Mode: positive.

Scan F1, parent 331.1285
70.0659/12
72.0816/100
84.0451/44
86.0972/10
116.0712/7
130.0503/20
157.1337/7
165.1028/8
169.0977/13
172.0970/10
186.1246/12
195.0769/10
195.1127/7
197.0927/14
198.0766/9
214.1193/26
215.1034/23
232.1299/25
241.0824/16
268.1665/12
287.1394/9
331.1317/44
Candidate ion formulas, none certain: C17H19N2O5+ 0.53. The first would be C17H18N2O5 as [M+H]+. If C17H19N2O5+: peaks explained: 287.1394 C16H19N2O3+, 241.0824 C10H13N2O5+, 215.1034 C9H15N2O4+, 198.0766 C9H12NO4+, 197.0927 C9H13N2O3+, 195.1127 C10H15N2O2+, 195.0769 C9H11N2O3+, 172.0970 C8H14NO3+, 169.0977 C8H13N2O2+, 165.1028 C9H13N2O+, 130.0503 C5H8NO3+, 116.0712 C5H10NO2+, 86.0972 C5H12N+, 84.0451 C4H6NO+, 72.0816 C4H10N+, 70.0659 C4H8N+. Observed at 375 s.

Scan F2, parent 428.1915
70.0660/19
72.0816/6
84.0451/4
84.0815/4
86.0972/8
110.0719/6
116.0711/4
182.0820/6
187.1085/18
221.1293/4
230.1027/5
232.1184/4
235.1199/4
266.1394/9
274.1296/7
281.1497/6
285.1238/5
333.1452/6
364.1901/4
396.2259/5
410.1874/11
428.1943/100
Neutral losses: C6H10O5 to 266.1394. Fragments with one fitting formula: 116.0711 C5H10NO2+, 110.0719 C5H8N3+, 86.0972 C5H12N+, 84.0815 C5H10N+, 84.0451 C4H6NO+, 72.0816 C4H10N+, 70.0660 C4H8N+. Often a marker: 110.0719 (histidine immonium), 86.0972 (leucine or isoleucine immonium), 84.0815 (lysine or pipecolate immonium); isomers are possible. Observed at 374 s.

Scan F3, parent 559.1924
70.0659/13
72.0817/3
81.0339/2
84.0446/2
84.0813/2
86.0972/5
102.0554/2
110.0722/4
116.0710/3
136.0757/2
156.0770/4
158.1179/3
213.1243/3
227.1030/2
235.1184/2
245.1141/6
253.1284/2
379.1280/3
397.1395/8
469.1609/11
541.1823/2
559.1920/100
Fragments with one fitting formula: 158.1179 C8H16NO2+, 156.0770 C6H10N3O2+, 116.0710 C5H10NO2+, 110.0722 C5H8N3+, 102.0554 C4H8NO2+, 86.0972 C5H12N+, 84.0813 C5H10N+, 84.0446 C4H6NO+, 81.0339 C5H5O+, 70.0659 C4H8N+. Often a marker: 110.0722 (histidine immonium), 86.0972 (leucine or isoleucine immonium), 70.0659 (proline immonium); isomers are possible. Candidate ion formulas, none certain: C28H27N6O7+ 0.10. Observed at 374 s.

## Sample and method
Source given for the study: cereal vinegar sediment (food)
Mass spectrometer: Q Exactive HF-X
Study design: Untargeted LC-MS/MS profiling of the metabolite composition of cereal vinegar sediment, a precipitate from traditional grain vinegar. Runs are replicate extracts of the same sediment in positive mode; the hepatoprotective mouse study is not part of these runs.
Method: positive mode, HSS T3, Q Exactive HF-X
Material: cereal vinegar sediment
Extract: 80% methanol
Project: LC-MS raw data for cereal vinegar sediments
Keywords: cereal vinegar sediment, LC-MS
